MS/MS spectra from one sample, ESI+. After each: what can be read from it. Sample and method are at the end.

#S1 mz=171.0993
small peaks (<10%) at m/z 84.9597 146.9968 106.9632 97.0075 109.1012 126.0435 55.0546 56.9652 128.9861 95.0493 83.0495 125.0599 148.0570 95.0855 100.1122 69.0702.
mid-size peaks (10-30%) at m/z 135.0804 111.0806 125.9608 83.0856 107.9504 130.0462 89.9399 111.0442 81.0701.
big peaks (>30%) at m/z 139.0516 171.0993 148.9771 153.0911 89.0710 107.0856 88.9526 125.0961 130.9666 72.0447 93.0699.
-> Ion formula C7H16NaO3+; adduct and structure open. This ion alone may not settle the call. Much of the strong signal is not assigned to this ion. RT = 96 s

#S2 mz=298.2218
small peaks (<10%) at m/z 175.0966 177.1122 263.1120 131.0702 [C6H11O3+] 107.0703 [C4H11O3+] 263.1482 281.1588 254.1678.
mid-size peaks (10-30%) at m/z 73.0287 [C3H5O2+] 103.0390 [C4H7O3+] 117.0546 [C5H9O3+] 147.1016 [C7H15O3+] 298.2216 [C13H32NO6+ (precursor)].
big peaks (>30%) at m/z 115.0754 [C6H11O2+] 89.0598 [C4H9O2+] 253.1644 [C11H25O6+ (C2H7N lost)] 133.0859 103.0754 [C5H11O2+] 195.1227 [C8H19O5+] 87.0441 [C4H7O2+] 151.0966 [C6H15O4+] 59.0496 [C3H7O+].
-> Ion formula probably C13H32NO6+. RT = 99 s.
Possible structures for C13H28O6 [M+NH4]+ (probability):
- 1,1-diethoxy-2-[2-[2-(2-methoxyethoxy)ethoxy]ethoxy]ethane, CCOC(COCCOCCOCCOC)OCC, p=0.12
- not listed, p=0.88

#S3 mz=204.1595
small peaks (<10%) at m/z 100.1121 [C6H14N+].
mid-size peaks (10-30%) at m/z 204.1597 [C10H22NO3+ (precursor)] 56.0500 [C3H6N+].
big peaks (>30%) at m/z 104.0707 [C4H10NO2+].
-> C10H22NO3+; most likely C10H21NO3 as [M+H]+. No structure assigned. RT = 106 s

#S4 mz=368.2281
small peaks (<10%) at m/z 84.0809 [C5H10N+] 56.0500 [C3H6N+] 89.0597 146.0813 133.0858.
big peaks (>30%) at m/z 188.1282 [C9H18NO3+] 368.2282 [C17H30N5O4+ (precursor)] 104.0706 [C4H10NO2+].
-> C17H30N5O4+; most likely C17H29N5O4 as [M+H]+. No structure assigned. A better scan would help confirm this. RT = 96 s.
Possible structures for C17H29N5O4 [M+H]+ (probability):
- CCC(C)C(NC(=O)C(Cc1cnc[nH]1)NC(=O)C(N)C(C)C)C(=O)O, p=0.09
- CC(C)CC(NC(=O)C(Cc1cnc[nH]1)NC(=O)C(N)C(C)C)C(=O)O, p=0.09
- not listed, p=0.82

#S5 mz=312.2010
small peaks (<10%) at m/z 133.0859 267.1436 [C11H23O7+ (C2H7N lost)] 161.0810 [C7H13O4+] 55.0183.
mid-size peaks (10-30%) at m/z 117.0546 [C5H9O3+] 101.0597 [C5H9O2+] 89.0598 [C4H9O2+] 73.0287 [C3H5O2+] 100.0473.
big peaks (>30%) at m/z 99.0441 [C5H7O2+].
-> Ion formula probably C13H30NO7+. RT = 100 s

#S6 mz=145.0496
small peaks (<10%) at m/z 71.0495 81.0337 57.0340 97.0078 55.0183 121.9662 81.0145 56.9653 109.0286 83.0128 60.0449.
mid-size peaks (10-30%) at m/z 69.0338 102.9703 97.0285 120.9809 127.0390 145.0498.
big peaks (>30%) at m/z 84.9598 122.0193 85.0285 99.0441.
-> Ion formula probably C6H9O4+. Much of the strong signal is not assigned to this ion. RT = 95 s

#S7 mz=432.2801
small peaks (<10%) at m/z 351.2019 [C16H31O8+ (C2H11NO2 lost)] 73.0287 [C3H5O2+] 219.1229 [C10H19O5+] 157.0861 [C8H13O3+] 432.2804 [C18H42NO10+ (precursor)] 95.0491 73.0651 104.0706 177.1122.
mid-size peaks (10-30%) at m/z 122.0812 89.0598 [C4H9O2+] 131.0704 [C6H11O3+] 133.0860 175.0967 [C8H15O4+] 113.0598 [C6H9O2+].
big peaks (>30%) at m/z 87.0442 [C4H7O2+].
-> Ion formula probably C18H42NO10+. Class: Organooxygen compounds. RT = 103 s

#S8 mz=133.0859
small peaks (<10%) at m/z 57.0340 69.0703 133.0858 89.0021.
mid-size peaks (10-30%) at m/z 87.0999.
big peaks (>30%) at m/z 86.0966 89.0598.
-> Low-mass fragments fit 89.0598 C4H9O2+, 57.0340 C3H5O+. Often a marker: 89.0598 (polyethylene glycol unit); isomers are possible. RT = 105 s

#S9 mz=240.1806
small peaks (<10%) at m/z 177.1122 [C8H17O4+ (C2H9NO lost)] 161.1174 [C8H17O3+ from *CCOCCOCCOCC] 179.1279 [C8H19O4+ (C2H7NO lost)] 135.1017 224.1577.
big peaks (>30%) at m/z 89.0598 [C4H9O2+] 117.0911 [C6H13O2+ from *CCOCCOCC] 73.0651 [C4H9O+ from *CCOCC] 223.1543 [C10H23O5+ (NH3 lost)] 133.0860.
-> Likely 3,6,9,12-Tetraoxatetradecan-1-ol, CCOCCOCCOCCOCCO (C10H22O5, [M+NH4]+). Class: Organooxygen compounds. RT = 104 s.
Possible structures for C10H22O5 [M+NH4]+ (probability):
- 3,6,9,12-Tetraoxatetradecan-1-ol, CCOCCOCCOCCOCCO, p=0.75
- not listed, p=0.25

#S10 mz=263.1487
small peaks (<10%) at m/z 59.0497 [C3H7O+] 89.0598 [C4H9O2+] 117.0546 [C5H9O3+] 263.1480 [C12H23O6+ (precursor)] 99.0806 [C6H11O+] 104.0707 131.0700 [C6H11O3+] 99.0441 103.0390.
mid-size peaks (10-30%) at m/z 115.0754 [C6H11O2+] 73.0287 [C3H5O2+].
big peaks (>30%) at m/z 87.0442 [C4H7O2+].
-> Ion formula probably C12H23O6+. RT = 98 s

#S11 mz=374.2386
small peaks (<10%) at m/z 113.0598 [C6H9O2+] 175.0966 [C8H15O4+] 307.1746 [C14H27O7+ (CH9NO2 lost)] 133.0860 73.0651 73.0287 117.0910.
mid-size peaks (10-30%) at m/z 131.0704 [C6H11O3+] 89.0598 [C4H9O2+] 219.1230.
big peaks (>30%) at m/z 87.0442 [C4H7O2+].
-> Ion formula probably C15H36NO9+. RT = 105 s.
Possible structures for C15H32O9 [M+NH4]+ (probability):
- COC(O)COCCOCCOCCOCCOCCOCCO, p=0.41
- not listed, p=0.59

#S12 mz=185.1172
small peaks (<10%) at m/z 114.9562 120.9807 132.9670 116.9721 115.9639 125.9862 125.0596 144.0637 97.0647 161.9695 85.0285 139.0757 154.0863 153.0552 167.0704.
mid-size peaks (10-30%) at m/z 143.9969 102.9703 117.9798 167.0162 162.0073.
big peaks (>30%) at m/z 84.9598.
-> Ion formula C10H17O3+; adduct and structure open. A better scan would help confirm this. Much of the strong signal is not assigned to this ion. RT = 96 s

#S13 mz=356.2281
small peaks (<10%) at m/z 87.0441 [C4H7O2+] 103.0390 [C4H7O3+] 356.2274 [C15H34NO8+ (precursor)] 73.0287 [C3H5O2+].
mid-size peaks (10-30%) at m/z 205.1072 117.0546 [C5H9O3+] 89.0598 [C4H9O2+] 161.0809 [C7H13O4+] 151.0965 [C6H15O4+] 311.1694 [C13H27O8+ (C2H7N lost)] 133.0860 195.1227 [C8H19O5+].
big peaks (>30%) at m/z 99.0441 [C5H7O2+].
-> C15H34NO8+; most likely C15H30O8 as [M+NH4]+. No structure assigned. A better scan would help confirm this. RT = 99 s.
Possible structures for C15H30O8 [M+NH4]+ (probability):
- COCCOCCOCCOCCOCCOCCC(=O)OC, p=0.33
- COCCOCCOCCOCCOCCOCCOCC=O, p=0.03
- not listed, p=0.64

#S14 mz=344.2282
small peaks (<10%) at m/z 87.0441 [C4H7O2+].
mid-size peaks (10-30%) at m/z 104.0706 327.2012 [C14H31O8+ (NH3 lost)] 177.1123 [C8H17O4+].
big peaks (>30%) at m/z 122.0812 89.0598 [C4H9O2+] 133.0860.
-> Ion formula probably C14H34NO8+. RT = 107 s

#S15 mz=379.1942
small peaks (<10%) at m/z 348.1711.
big peaks (>30%) at m/z 347.1681 [C14H28NaO8+ (CH4O lost)] 379.1939 [C15H32NaO9+ (precursor)].
-> Ion formula probably C15H32NaO9+. This ion alone may not settle the call. RT = 106 s

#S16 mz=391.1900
small peaks (<10%) at m/z 217.1051 347.1324 211.0951 255.1207.
mid-size peaks (10-30%) at m/z 71.0859 167.0337 57.0704.
big peaks (>30%) at m/z 149.0236.
-> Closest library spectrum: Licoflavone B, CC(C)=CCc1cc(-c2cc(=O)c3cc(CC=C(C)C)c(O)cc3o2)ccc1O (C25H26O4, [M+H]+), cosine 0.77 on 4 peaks; too weak to name it. Low-mass fragments fit 71.0859 C5H11+, 57.0704 C4H9+. RT = 105 s

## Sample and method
Source given for the study: environmental samples
Instrument: Q Exactive
Preparation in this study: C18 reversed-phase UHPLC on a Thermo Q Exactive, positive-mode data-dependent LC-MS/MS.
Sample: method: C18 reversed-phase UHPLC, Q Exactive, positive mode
Data set: EMP 500 Metabolomics
Keywords: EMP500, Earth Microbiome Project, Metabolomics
